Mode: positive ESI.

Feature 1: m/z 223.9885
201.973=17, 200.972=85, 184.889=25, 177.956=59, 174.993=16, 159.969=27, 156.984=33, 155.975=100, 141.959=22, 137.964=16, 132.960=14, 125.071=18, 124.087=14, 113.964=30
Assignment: Likely inorganic or metal-containing ion. (p = 0.80). Eluted at 5.6 min.

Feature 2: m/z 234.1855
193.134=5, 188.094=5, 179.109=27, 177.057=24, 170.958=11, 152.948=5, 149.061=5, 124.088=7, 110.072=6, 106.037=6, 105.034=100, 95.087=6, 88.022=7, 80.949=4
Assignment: Tentative formulas, best first: C15H24NO+ 0.10. Eluted at 5.1 min.

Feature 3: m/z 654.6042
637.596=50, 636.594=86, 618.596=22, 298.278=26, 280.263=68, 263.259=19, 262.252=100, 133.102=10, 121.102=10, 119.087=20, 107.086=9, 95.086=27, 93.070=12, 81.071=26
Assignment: Likely formula C40H79NO5 ([M+H]+, ion C40H80NO5+). (p = 0.97). Eluted at 5.7 min.
Peaks:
  81.071 C6H9+
  93.070 C7H9+
  95.086 C7H11+
  107.086 C8H11+
  262.252 C18H32N+
  280.263 C18H34NO+
  636.594 C40H78NO4+ loss of H2O

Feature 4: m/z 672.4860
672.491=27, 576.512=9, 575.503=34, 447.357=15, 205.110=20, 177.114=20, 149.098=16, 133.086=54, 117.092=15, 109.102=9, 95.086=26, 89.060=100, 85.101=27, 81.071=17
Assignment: Unknown. Eluted at 5.6 min.

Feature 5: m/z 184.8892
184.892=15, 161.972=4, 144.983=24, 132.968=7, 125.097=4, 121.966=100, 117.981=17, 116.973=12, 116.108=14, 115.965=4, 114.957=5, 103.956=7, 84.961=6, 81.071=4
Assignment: Likely inorganic or metal-containing ion. (p = 0.80). Eluted at 5.3 min.

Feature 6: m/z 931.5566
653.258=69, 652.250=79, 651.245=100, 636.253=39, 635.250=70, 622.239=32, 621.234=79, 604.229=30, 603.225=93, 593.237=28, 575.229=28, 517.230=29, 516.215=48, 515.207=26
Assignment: Unassigned. Eluted at 5.8 min.

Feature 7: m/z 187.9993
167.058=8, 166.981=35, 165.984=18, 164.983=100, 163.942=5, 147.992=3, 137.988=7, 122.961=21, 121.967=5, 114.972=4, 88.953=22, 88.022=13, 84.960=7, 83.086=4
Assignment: Likely inorganic or metal-containing ion. (p = 0.80). Eluted at 2.1 min.

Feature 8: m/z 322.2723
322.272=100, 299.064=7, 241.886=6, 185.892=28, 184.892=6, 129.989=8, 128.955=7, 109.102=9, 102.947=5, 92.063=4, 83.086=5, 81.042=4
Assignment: Tentative composition C20H36NO2+. This scan alone may not settle the call. Eluted at 5.2 min.

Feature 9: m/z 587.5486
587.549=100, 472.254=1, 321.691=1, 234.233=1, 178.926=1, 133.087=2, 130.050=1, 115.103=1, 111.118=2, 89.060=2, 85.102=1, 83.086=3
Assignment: Tentatively N-[2-(hexadecanoylamino)ethyl]octadecanamide, CCCCCCCCCCCCCCCCCC(=O)NCCNC(=O)CCCCCCCCCCCCCCC or a related isomer (C36H72N2O2, [M+Na]+). This ion alone may not settle the call. (p = 0.68). Eluted at 5.6 min.
Peaks:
  83.086 C6H11+
  85.102 C6H13+
  111.118 C8H15+
  587.549 precursor

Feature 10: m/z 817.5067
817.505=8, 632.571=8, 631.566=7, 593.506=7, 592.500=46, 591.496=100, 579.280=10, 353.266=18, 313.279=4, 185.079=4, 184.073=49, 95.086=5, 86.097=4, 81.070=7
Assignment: No annotation. Eluted at 5.5 min.

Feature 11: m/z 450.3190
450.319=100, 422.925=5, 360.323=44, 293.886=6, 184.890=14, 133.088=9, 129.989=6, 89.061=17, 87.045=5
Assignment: Unknown. Eluted at 5.5 min.

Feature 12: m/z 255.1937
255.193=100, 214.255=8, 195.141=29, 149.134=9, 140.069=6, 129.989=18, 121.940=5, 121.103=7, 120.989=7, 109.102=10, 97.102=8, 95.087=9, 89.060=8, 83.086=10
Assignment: No annotation. Eluted at 5.0 min.

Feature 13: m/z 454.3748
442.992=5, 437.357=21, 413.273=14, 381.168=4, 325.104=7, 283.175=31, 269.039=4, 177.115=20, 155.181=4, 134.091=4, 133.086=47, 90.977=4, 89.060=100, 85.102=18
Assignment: Tentatively CCCCCCCCCCCOCCOCCOCCOCCOCCOCCO or a related isomer (C23H48O7, [M+NH4]+). Class: Organooxygen compounds. (p = 0.62). Eluted at 5.4 min.
Peaks:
  85.102 C6H13+
  89.060 C4H9O2+
  133.086 C6H13O3+
  177.115 C11H15NO+•
  283.175 C12H27O7+
Ranked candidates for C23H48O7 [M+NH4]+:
  0.62 CCCCCCCCCCCOCCOCCOCCOCCOCCOCCO
  0.38 other

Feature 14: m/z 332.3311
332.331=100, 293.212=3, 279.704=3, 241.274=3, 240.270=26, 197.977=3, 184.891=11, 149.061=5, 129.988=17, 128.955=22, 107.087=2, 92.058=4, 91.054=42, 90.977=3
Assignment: [M]+ of C23H42N; probably Benzyl-dimethyl-tetradecylammonium, CCCCCCCCCCCCCC[N+](C)(C)Cc1ccccc1 or a near isomer. Class: Benzene and substituted derivatives. This scan alone may not settle the call. (p = 0.82). Eluted at 5.2 min.
Peaks:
  91.054 C7H7+
  240.270 C16H34N+ loss of C7H8
  332.331 precursor
Ranked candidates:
  0.31 Benzyl-dimethyl-tetradecylammonium, CCCCCCCCCCCCCC[N+](C)(C)Cc1ccccc1 as [M]+
  0.06 Piptamine(antibiotic), CCCCCCCCCCCCCCCN(C)Cc1ccccc1 as [M+H]+
  0.05 N-benzylhexadecan-1-amine, CCCCCCCCCCCCCCCCNCc1ccccc1 as [M+H]+
  0.58 other

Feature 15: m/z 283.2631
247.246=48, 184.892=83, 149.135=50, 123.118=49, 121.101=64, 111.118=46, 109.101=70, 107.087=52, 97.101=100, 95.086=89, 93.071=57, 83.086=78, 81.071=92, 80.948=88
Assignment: The ion is C18H35O2+. This scan alone may not settle the call. Eluted at 5.4 min.

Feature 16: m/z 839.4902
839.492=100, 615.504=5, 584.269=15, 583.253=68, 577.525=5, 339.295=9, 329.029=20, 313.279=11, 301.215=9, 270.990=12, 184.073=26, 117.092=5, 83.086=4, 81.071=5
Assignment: Unknown. Eluted at 5.6 min.

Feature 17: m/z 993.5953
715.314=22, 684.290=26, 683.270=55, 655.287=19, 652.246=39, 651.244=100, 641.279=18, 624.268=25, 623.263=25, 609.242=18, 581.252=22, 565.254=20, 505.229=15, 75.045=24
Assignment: Unassigned. Eluted at 5.8 min.

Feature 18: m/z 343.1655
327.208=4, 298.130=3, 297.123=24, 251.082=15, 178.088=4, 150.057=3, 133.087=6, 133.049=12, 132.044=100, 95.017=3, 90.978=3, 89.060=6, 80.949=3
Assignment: Tentatively CCOC(=O)Nc1ccccc1Cc1ccccc1NC(=O)OCC or a related isomer (C19H22N2O4, [M+H]+). Class: Benzene and substituted derivatives. (p = 0.52). Eluted at 4.7 min.
Peaks:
  132.044 C8H6NO+
  297.123 C17H17N2O3+ loss of C2H6O
Ranked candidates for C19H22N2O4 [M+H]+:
  0.32 CCOC(=O)Nc1ccccc1Cc1ccccc1NC(=O)OCC
  0.26 CCOC(=O)Nc1ccc(Cc2ccc(NC(=O)OCC)cc2)cc1
  0.06 CCOC(=O)Nc1ccc(Cc2ccccc2NC(=O)OCC)cc1
  0.36 other

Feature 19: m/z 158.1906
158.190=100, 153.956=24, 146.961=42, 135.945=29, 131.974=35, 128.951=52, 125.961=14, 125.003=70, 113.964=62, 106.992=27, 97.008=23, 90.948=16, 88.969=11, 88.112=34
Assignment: Tentative composition C10H24N+. Possibly formed in the source. Some main peaks are unassigned, so the spectrum may be mixed. Eluted at 2.4 min.

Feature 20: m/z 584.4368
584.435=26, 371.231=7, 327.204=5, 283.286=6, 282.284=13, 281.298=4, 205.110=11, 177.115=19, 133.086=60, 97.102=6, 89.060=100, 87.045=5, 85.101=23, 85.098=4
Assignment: Tentative composition C29H62NO10+. (p = 0.58). Eluted at 5.6 min.
Peaks:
  85.101 C6H13+
  87.045 C4H7O2+
  89.060 C4H9O2+
  133.086 C6H13O3+
  177.115 C11H15NO+•
  205.110 C12H15NO2+•
  584.435 precursor
Ranked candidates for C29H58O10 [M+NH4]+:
  0.16 CCCCCCCCCCCCC(=O)OCCOCCOCCOCCOCCOCCOCCOCCO (in silico)
  0.84 other

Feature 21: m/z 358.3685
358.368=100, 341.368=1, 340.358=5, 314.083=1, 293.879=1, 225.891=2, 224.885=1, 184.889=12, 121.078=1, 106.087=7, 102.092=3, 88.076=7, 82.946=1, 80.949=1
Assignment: Likely formula C22H47NO2 ([M+H]+, ion C22H48NO2+). Eluted at 5.5 min.

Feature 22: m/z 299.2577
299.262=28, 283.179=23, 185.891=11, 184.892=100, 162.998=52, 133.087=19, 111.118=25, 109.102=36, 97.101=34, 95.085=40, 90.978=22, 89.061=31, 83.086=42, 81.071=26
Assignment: The ion is C18H35O3+. This scan alone may not settle the call. Eluted at 5.4 min.

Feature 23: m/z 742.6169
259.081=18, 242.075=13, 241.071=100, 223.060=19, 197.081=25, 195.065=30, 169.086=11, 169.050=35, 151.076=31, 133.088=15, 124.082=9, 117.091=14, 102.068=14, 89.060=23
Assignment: No annotation. Eluted at 5.8 min.

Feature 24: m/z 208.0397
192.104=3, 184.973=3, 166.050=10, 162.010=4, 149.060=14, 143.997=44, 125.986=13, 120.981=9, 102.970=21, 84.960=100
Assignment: Likely inorganic or metal-containing ion. This scan alone may not settle the call. (p = 0.78). Eluted at 0.7 min.

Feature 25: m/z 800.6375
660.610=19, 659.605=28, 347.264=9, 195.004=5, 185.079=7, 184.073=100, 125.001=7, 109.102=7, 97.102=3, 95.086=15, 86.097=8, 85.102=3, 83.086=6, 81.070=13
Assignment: Unknown. Eluted at 5.4 min.

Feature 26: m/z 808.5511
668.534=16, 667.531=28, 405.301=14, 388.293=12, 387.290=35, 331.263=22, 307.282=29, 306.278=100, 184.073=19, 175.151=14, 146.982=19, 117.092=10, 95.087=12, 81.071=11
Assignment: Tentative composition C45H79NO9P+. (p = 0.77). Eluted at 5.5 min.
Peaks:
  81.071 C6H9+
  184.073 C5H15NO4P+
  306.278 C20H36NO+
  331.263 C22H35O2+
  387.290 C25H39O3+
  405.301 C25H41O4+
  667.531 C43H71O5+

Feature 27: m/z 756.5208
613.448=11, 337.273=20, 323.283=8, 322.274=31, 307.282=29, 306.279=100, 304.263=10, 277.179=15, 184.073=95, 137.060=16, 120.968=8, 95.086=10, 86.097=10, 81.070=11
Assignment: Tentative composition C41H75NO9P+. (p = 0.67). Eluted at 5.4 min.
Peaks:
  81.070 C6H9+
  86.097 C5H12N+
  95.086 C7H11+
  120.968 C2H2O4P+
  137.060 C8H9O2+
  184.073 C5H15NO4P+
  277.179 C17H25O3+
  304.263 C20H34NO+
  306.279 C20H36NO+
  322.274 C20H36NO2+
  337.273 C21H37O3+
  613.448 C38H61O6+
Ranked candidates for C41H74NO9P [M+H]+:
  0.13 CCCCCC=CCC=CCCCCCCCC(=O)NCCOP(=O)(O)OCC(COC(C)=O)OC(=O)CCCCC=CCCCCCCCCC
  0.07 CCCCCC=CCC=CCCCCCCCC(=O)NCCOP(=O)(O)OCC(COC(=O)CCCCC=CCCCCCCCCC)OC(C)=O
  0.07 CCCCC=CCCCCCCCC(=O)OC(COC(=O)CCC)COP(=O)(O)OCCNC(=O)CCCCCCCC=CCC=CCCCCC
  0.03 CCCCC=CCCCCCCCC(=O)OCC(COP(=O)(O)OCCNC(=O)CCCCCCCC=CCC=CCCCCC)OC(=O)CCC
  0.70 other

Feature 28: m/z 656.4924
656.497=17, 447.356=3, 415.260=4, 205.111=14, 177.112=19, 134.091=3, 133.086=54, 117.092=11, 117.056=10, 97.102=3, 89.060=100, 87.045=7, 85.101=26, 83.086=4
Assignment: Likely formula C33H66O11 ([M+NH4]+, ion C33H70NO11+). (p = 0.82). Eluted at 5.8 min.
Peaks:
  85.101 C6H13+
  87.045 C4H7O2+
  89.060 C4H9O2+
  133.086 C6H13O3+
  177.112 C8H17O4+
  205.111 C12H15NO2+•
  656.497 precursor
Ranked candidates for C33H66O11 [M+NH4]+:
  0.24 CCCCCCCCCCCCCOCCOCCOCCOCCOCCOCCOCCOCCOCCC(=O)OC
  0.22 CCCCCCCCCCCCOCCOCCOCCOCCOCCOCCOCCOCCOCCC(=O)OCC
  0.07 CCCCCCCCCCCCCOCCOCCOCCOCCOCCOCCOCCOCCOCCOC(C)=O
  0.04 CCCCCCCCCCOCCOCCOCCOCCOCCOCCOCCOCCOCCC(=O)OC(C)(C)C
  0.43 other

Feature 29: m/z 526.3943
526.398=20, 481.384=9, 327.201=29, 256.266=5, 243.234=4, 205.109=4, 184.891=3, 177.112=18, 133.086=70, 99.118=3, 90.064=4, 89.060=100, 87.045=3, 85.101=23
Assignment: Likely formula C26H52O9 ([M+NH4]+, ion C26H56NO9+). Class: Carboxylic acids and derivatives. (p = 0.80). Eluted at 5.5 min.
Peaks:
  85.101 C6H13+
  89.060 C4H9O2+
  133.086 C6H13O3+
  177.112 C8H17O4+
  327.201 C14H31O8+
  526.398 precursor
Ranked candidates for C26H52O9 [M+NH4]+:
  0.14 CCCCCCCCCCCOCCOCCOCCOCCOCCOCCOCCOC=O (in silico)
  0.86 other

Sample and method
Organism or sample type: Zea mays with Bacillus subtilis
Acquired on: Q-Exactive
Preparation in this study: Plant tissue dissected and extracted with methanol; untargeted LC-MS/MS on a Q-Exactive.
Material: corn plant tissue
Extract: methanol
Treatment: Bacillus subtilis inoculation
Study: Corn-Bacillus Interaction V
